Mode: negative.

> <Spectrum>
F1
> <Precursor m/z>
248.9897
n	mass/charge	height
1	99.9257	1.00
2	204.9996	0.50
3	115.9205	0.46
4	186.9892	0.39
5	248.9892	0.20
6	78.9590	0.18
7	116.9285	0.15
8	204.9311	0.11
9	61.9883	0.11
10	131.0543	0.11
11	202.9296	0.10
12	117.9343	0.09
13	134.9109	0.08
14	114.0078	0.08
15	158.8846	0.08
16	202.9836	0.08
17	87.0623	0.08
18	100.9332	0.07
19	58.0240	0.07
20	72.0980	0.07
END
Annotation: Likely inorganic or metal-containing ion. A better scan would help confirm this. The spectrum may be mixed. Eluted at 530 s. Collision energy 57.

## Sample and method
Instrument: Thermo Q Exactive HF hybrid Orbitrap
Study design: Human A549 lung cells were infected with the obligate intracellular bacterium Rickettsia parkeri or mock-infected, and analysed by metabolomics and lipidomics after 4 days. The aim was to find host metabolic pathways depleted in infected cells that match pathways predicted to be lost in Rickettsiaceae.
Run type: blank
Study: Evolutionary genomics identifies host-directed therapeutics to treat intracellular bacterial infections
